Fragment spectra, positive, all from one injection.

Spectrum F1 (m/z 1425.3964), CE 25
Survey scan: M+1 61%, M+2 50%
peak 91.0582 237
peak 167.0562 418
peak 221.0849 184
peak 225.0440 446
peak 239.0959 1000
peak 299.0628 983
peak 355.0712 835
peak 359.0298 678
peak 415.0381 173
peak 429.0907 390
Reads as siloxane background ion. (p = 0.95). tR 997 s.

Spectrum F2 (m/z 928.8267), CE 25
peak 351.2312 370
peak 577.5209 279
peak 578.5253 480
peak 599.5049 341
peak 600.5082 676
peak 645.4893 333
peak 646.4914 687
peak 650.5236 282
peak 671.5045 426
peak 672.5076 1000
Ion formula probably C59H108NO6+. The selected precursor is its M+2 isotope peak. The spectrum may be mixed. tR 994 s.

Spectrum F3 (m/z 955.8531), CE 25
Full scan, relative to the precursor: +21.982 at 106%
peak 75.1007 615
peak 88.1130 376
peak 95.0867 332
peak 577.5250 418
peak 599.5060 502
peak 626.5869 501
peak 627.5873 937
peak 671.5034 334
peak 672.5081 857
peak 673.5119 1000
Ion formula probably C61H112NO6+. The selected precursor is its M+1 isotope peak. tR 995 s.

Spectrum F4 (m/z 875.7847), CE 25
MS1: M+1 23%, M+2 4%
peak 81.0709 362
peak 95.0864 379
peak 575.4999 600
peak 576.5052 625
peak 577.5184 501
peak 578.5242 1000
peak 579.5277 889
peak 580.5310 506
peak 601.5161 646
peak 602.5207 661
Ion formula probably C54H103N2O6+. (p = 0.55). tR 998 s.
Candidates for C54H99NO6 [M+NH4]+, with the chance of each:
- CCCCCC=CCC=CCCCCCCCC(=O)OC(COC(=O)CCCCCCCC=CCCCCCCCN)COC(=O)CCCCCCCCCCCCCCC (in silico), p=0.07
- CCCCCC=CCC=CCCCCCCCC(=O)OCC(COC(=O)CCCCCCCC=CCCCCCCCN)OC(=O)CCCCCCCCCCCCCCC (in silico), p=0.04
- none of these, p=0.89
Annotated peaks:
- 81.0709 = C6H9+
- 95.0864 = C7H11+
- 576.5052 = C36H66NO4+
- 577.5184 = C32H69N2O6+
- 602.5207 = C38H68NO4+

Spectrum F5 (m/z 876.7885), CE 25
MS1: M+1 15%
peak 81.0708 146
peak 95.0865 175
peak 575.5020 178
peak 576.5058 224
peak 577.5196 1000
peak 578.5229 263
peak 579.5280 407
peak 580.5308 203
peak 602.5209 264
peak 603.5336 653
By mass alone: 95.0865 C7H11+, 81.0708 C6H9+. No formula scored well. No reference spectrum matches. tR 998 s.

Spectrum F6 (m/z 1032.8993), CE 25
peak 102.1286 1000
Ion formula probably C67H118NO6+. Class: Glycerolipids. (p = 0.85). tR 995 s.

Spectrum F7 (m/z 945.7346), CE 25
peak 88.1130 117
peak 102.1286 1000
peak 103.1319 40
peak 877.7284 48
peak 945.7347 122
Ion formula probably C59H102KO6+. This ion alone may not settle the call. Some main peaks are unassigned, so the spectrum may be mixed. The spectrum may be mixed. tR 999 s.

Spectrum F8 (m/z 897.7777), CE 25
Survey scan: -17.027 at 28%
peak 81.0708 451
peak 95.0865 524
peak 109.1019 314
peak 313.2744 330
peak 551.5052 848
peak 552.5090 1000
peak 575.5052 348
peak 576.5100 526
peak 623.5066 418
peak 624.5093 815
Composition C57H102NO6+; not identified further. The selected precursor is its M+1 isotope peak. tR 999 s.

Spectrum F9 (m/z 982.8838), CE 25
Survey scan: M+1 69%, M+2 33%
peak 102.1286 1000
Ion formula probably C63H116NO6+. This scan alone may not settle the call. (p = 0.88). tR 999 s.

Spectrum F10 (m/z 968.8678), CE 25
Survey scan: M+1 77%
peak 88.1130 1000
Ion formula probably C62H114NO6+. This scan alone may not settle the call. (p = 0.70). tR 1000 s.

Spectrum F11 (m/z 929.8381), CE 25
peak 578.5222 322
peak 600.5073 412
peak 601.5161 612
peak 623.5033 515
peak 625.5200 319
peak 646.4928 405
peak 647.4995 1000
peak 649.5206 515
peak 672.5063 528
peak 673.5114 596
Ion formula probably C59H110NO6+. The selected precursor is its M+1 isotope peak. The spectrum may be mixed. tR 995 s.

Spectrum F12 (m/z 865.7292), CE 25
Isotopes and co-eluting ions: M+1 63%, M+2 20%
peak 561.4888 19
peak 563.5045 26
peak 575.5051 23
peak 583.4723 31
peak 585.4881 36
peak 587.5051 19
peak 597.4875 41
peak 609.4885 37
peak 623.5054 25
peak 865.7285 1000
Composition C54H98NaO6+; not identified further. Class: Glycerolipids. (p = 0.97). tR 999 s.
Annotated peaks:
- 561.4888 = C34H66NaO4+
- 563.5045 = C34H68NaO4+
- 575.5051 = C35H68NaO4+
- 583.4723 = C36H64NaO4+
- 585.4881 = C36H66NaO4+
- 587.5051 = C36H68NaO4+
- 609.4885 = C38H66NaO4+
- 623.5054 = C39H68NaO4+
- 865.7285 = precursor

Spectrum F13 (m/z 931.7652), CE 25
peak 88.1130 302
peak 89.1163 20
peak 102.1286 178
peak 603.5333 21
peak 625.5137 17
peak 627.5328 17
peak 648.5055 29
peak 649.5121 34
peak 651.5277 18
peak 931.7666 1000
Ion formula probably C59H102NaO6+. The selected precursor is its M+2 isotope peak. The spectrum may be mixed. tR 997 s.

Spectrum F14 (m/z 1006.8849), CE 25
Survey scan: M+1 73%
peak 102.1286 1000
Ion formula probably C65H116NO6+. (p = 0.79). tR 994 s.

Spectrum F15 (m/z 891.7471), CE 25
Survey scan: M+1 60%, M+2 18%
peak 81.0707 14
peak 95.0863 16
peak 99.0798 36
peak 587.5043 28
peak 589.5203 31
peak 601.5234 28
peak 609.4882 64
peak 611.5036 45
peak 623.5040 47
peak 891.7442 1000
Ion formula probably C56H100NaO6+. tR 1000 s.
Annotated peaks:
- 81.0707 = C6H9+
- 95.0863 = C7H11+
- 587.5043 = C36H68NaO4+
- 589.5203 = C36H70NaO4+
- 609.4882 = C38H66NaO4+
- 623.5040 = C39H68NaO4+
- 891.7442 = precursor

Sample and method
Organism: Mus musculus
Acquired on: Thermo Q Exactive Plus Orbitrap
Study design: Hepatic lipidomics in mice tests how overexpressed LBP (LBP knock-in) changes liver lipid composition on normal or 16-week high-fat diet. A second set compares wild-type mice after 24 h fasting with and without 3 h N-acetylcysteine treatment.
This injection: material: liver; treatment: high-fat diet; genotype: LBP overexpression knock-in (LBP KI/KI); time: 16 weeks; method: positive mode, reversed phase C18
Project: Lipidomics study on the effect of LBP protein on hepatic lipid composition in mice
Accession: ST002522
